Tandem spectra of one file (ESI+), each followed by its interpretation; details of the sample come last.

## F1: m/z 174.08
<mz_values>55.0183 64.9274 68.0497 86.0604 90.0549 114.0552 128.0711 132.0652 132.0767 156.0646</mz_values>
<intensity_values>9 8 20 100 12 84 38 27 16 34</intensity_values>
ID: Small ions: 68.0497 C4H6N+. RT 8.5 min.

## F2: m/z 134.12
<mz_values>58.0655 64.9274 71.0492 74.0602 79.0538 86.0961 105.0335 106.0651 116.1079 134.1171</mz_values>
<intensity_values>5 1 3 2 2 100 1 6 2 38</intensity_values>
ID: Unassigned. RT 8.5 min.

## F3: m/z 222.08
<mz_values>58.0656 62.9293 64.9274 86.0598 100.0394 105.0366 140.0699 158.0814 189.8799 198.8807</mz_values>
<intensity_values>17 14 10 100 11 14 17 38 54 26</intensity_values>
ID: Small ions: 158.0814 C7H12NO3+, 100.0394 C4H6NO2+, 86.0598 C4H8NO+, 58.0656 C3H8N+. RT 8.5 min.

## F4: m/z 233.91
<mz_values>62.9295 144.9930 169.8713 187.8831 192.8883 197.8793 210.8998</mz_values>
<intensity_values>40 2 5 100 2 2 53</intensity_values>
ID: Likely inorganic or metal-containing ion. RT 8.5 min.

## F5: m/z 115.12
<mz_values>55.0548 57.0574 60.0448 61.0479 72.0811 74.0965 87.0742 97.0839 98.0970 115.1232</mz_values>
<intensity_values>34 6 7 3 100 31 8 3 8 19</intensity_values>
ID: No annotation. RT 8.5 min.

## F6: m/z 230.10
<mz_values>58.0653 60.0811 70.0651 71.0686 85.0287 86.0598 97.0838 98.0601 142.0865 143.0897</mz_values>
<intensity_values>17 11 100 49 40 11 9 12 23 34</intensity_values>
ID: Small ions: 86.0598 C4H8NO+, 70.0651 C4H8N+, 60.0811 C3H10N+, 58.0653 C3H8N+. RT 8.5 min.

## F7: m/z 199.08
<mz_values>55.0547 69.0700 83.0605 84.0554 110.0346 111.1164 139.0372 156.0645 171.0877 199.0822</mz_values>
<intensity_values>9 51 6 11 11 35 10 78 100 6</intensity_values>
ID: Small ions: 111.1164 C8H15+, 84.0554 C3H6N3+, 69.0700 C5H9+. RT 8.5 min.

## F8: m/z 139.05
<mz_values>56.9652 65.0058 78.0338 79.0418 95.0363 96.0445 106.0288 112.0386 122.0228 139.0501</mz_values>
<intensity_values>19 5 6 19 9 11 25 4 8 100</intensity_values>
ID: Small ions: 96.0445 C5H6NO+, 78.0338 C5H4N+. RT 8.5 min.

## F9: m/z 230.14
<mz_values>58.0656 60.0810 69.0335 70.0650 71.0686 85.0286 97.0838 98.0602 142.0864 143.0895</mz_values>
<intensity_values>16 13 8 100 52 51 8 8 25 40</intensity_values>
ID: Small ions: 142.0864 C7H12NO2+, 98.0602 C5H8NO+, 85.0286 C4H5O2+, 70.0650 C4H8N+, 69.0335 C4H5O+, 60.0810 C3H10N+, 58.0656 C3H8N+. RT 8.5 min.

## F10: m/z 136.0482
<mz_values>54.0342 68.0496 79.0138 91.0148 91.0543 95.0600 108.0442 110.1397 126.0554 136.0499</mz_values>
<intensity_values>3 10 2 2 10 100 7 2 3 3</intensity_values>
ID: Small ions: 68.0496 C4H6N+. RT 8.5 min.

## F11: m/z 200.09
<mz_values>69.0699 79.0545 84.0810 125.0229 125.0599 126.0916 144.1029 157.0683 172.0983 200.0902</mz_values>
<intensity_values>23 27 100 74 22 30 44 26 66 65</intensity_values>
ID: Small ions: 125.0599 C7H9O2+, 125.0229 C6H5O3+, 84.0810 C5H10N+, 79.0545 C6H7+, 69.0699 C5H9+. RT 8.5 min.

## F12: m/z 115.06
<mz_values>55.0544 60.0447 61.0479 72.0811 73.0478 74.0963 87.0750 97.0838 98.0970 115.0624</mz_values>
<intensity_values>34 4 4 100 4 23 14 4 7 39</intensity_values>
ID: Unassigned. RT 8.5 min.

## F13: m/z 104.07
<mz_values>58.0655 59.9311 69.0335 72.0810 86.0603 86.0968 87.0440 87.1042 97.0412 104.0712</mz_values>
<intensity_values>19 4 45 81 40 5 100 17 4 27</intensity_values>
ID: Small ions: 87.0440 C4H7O2+, 86.0603 C4H8NO+, 72.0810 C4H10N+, 58.0655 C3H8N+. RT 8.5 min.

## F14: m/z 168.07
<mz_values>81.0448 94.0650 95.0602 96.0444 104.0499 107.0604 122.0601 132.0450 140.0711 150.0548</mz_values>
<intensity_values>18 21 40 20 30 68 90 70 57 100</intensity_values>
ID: Small ions: 107.0604 C6H7N2+, 95.0602 C5H7N2+, 94.0650 C6H8N+. RT 8.6 min.

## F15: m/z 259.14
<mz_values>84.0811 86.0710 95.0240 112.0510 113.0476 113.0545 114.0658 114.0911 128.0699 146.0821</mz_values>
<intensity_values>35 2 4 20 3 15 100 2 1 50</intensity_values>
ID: Small ions: 114.0658 C4H8N3O+, 84.0811 C5H10N+. RT 8.6 min.

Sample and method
Source: Homo sapiens
Acquired on: Q Exactive
Study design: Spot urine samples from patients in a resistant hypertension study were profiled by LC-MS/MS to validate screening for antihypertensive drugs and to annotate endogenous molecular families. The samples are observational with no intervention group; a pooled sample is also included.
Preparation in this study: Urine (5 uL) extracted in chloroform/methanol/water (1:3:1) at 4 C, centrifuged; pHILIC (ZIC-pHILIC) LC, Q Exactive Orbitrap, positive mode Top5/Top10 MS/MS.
Method: pHILIC, Q Exactive, positive mode MS/MS
Smoking: NonSmoker
Extract: chloroform/methanol/water (1:3:1)
Material: urine
Clinical group: resistant hypertension patients
Dataset: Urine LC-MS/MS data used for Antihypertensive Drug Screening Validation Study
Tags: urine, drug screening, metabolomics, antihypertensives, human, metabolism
